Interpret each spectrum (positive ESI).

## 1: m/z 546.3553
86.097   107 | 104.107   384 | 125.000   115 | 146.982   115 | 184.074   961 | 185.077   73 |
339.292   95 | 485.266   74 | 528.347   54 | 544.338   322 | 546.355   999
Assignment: Probably LPC 20:3, C28H52NO7P, as [M+H]+. tR 8.0 min.
Assigned peaks: 546.355 precursor; 125.000 C2H6O4P+; 104.107 C5H14NO+; 86.097 C5H12N+

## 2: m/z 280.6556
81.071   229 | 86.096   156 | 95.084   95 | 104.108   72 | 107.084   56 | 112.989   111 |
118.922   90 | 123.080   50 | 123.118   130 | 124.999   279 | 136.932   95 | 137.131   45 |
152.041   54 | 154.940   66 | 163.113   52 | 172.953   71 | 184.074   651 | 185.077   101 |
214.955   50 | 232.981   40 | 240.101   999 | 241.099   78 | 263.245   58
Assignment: Reads as inorganic or metal-containing ion. This scan alone may not settle the call. tR 8.0 min.

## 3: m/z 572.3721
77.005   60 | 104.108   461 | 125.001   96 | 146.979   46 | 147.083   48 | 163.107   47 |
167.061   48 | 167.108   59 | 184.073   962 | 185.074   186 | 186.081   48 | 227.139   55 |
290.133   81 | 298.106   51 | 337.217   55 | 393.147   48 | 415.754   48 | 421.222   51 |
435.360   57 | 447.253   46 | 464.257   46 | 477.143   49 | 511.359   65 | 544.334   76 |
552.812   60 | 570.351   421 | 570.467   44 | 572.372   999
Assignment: A weak lead: LPC 22:4, C30H54NO7P, [M+H]+. tR 8.2 min.
Assigned peaks: 572.372 precursor; 435.360 C24H52O4P+; 167.108 C10H15O2+; 104.108 C5H14NO+

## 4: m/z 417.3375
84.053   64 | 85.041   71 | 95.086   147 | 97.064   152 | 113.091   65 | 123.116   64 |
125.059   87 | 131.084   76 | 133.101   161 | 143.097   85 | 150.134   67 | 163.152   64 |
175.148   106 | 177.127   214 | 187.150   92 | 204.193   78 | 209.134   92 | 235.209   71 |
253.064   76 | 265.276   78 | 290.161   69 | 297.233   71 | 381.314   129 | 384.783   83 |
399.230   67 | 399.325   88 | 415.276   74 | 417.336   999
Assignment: Ion formula probably C27H45O3+. tR 8.2 min.

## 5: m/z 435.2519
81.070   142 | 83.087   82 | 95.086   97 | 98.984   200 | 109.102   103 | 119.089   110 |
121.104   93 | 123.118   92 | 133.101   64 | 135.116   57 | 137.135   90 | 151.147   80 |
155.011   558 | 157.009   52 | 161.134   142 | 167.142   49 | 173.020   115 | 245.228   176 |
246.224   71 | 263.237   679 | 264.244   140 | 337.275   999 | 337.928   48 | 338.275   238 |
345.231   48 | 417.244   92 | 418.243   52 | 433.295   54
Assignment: Ion formula C21H40O7P+; adduct and structure open. tR 8.2 min.

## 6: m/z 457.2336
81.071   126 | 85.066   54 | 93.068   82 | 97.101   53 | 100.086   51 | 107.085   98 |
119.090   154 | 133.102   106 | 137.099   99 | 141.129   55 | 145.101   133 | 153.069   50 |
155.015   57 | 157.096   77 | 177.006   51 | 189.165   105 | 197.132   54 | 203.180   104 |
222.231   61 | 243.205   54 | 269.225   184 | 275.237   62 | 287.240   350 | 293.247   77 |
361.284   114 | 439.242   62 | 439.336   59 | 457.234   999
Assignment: Ion formula probably C21H39NaO7P+. This ion alone may not settle the call. tR 8.3 min.

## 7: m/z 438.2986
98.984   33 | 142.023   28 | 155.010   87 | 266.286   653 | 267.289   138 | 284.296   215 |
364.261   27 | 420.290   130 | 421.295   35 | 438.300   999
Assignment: Ion formula C21H45NO6P+; adduct and structure open. This scan alone may not settle the call. tR 8.0 min.

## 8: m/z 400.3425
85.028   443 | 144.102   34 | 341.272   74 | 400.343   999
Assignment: Ion formula C23H46NO4+; adduct and structure open. Class: Fatty Acyls. This scan alone may not settle the call. tR 8.2 min.
Assigned peaks: 400.343 precursor; 144.102 C7H14NO2+; 85.028 C4H5O2+

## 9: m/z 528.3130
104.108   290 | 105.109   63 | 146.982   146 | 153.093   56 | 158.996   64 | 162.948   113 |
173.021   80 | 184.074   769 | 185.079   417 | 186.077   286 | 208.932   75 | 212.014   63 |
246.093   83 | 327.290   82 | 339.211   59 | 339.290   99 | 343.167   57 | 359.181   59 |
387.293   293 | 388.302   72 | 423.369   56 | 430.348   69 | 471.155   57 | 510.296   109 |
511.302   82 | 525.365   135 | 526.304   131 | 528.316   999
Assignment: Losses from the precursor: C2H8NO4P to 387.293. tR 8.0 min.

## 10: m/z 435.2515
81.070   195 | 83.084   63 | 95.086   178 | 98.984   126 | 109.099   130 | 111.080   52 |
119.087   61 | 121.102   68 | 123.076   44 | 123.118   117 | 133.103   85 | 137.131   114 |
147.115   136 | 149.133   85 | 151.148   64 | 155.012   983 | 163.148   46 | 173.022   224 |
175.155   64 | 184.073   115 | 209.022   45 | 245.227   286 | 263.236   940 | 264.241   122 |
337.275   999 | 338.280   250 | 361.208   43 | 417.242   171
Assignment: Ion formula C21H40O7P+; adduct and structure open. tR 8.3 min.

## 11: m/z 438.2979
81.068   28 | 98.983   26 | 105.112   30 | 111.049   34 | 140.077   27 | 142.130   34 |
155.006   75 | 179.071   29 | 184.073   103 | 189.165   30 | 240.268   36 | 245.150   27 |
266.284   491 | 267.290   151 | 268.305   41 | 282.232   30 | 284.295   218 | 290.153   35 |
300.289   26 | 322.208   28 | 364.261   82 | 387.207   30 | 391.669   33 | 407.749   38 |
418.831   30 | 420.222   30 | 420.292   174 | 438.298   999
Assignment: A weak lead: LPE O-16:1, C21H44NO6P, [M+H]+. tR 8.1 min.
Assigned peaks: 438.298 precursor; 364.261 C18H39NO4P+; 284.295 C18H38NO+; 266.284 C18H36N+; 240.268 C16H34N+; 179.071 C10H11O3+

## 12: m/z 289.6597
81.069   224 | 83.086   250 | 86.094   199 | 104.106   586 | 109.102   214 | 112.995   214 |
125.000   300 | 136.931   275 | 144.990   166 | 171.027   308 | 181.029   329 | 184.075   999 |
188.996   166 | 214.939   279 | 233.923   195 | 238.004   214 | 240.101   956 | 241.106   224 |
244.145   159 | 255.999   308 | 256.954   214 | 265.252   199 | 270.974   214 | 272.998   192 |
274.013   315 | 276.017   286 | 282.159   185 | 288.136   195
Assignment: Small ions: 83.086 C6H11+, 81.069 C6H9+. tR 8.1 min.

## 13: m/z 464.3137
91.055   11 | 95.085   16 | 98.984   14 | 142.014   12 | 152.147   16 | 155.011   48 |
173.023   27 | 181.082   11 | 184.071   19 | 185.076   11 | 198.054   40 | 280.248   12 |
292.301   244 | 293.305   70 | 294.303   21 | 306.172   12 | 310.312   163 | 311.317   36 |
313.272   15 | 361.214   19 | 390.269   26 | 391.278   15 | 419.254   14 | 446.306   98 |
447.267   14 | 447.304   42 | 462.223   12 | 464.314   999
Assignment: Ion formula C23H47NO6P+; adduct and structure open. tR 8.3 min.

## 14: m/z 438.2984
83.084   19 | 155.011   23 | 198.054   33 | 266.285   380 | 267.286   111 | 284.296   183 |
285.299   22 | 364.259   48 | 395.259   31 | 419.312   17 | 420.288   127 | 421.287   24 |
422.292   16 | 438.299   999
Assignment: Probably LPE O-16:1, C21H44NO6P, as [M+H]+. tR 8.0 min.
Assigned peaks: 438.299 precursor; 420.288 C21H43NO5P+; 284.296 C18H38NO+; 266.285 C18H36N+; 155.011 C3H8O5P+

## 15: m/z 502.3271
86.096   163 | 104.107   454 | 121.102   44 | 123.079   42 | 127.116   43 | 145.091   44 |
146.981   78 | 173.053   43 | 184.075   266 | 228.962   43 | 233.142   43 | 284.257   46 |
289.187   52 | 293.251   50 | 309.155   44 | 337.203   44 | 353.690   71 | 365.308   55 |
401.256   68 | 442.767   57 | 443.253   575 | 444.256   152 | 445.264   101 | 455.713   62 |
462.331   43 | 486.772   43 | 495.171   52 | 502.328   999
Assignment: Probably LPC O-16:1, C24H50NO6P, as [M+Na]+. tR 8.1 min.
Assigned peaks: 502.328 precursor; 443.253 C21H41NaO6P+; 146.981 C2H5NaO4P+; 121.102 C9H13+; 104.107 C5H14NO+; 86.096 C5H12N+

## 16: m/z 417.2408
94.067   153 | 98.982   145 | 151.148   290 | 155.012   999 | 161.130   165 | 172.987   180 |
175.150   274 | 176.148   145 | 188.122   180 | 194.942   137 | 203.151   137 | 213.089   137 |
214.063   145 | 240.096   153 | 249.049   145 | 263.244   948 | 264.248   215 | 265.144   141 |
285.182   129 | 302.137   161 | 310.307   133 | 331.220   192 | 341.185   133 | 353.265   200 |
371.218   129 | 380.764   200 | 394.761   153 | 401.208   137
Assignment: Ion formula probably C21H38O6P+. This scan alone may not settle the call. tR 8.3 min.

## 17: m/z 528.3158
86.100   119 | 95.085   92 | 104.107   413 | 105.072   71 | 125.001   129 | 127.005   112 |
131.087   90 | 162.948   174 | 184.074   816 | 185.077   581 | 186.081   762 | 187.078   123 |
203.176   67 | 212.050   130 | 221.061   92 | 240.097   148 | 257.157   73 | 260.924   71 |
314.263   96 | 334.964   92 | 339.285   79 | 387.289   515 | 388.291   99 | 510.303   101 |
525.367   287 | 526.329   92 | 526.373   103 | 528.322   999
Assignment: Small ions: 104.107 C5H14NO+, 95.085 C7H11+. tR 8.0 min.

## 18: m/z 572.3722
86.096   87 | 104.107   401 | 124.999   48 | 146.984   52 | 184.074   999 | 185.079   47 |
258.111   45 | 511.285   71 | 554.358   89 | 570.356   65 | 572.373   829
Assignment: A weak lead: LPC 22:4, C30H54NO7P, [M+H]+. This scan alone may not settle the call. tR 8.2 min.
Assigned peaks: 572.373 precursor; 258.111 C8H21NO6P+; 146.984 C4H4O4P+; 104.107 C5H14NO+; 86.096 C5H12N+

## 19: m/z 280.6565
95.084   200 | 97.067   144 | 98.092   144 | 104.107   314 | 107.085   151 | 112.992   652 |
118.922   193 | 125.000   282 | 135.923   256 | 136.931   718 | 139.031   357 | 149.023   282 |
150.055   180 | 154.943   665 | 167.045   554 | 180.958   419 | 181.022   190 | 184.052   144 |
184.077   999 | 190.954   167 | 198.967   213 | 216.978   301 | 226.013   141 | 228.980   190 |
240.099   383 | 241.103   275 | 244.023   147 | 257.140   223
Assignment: Reads as inorganic or metal-containing ion. This scan alone may not settle the call. tR 8.1 min.

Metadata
Species: Homo sapiens
Mass spectrometer: maXis 4G
Preparation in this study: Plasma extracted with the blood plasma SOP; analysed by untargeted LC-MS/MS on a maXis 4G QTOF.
Material: blood plasma
Clinical group: healthy
Project: Nobel twin study blood plasma
Accession: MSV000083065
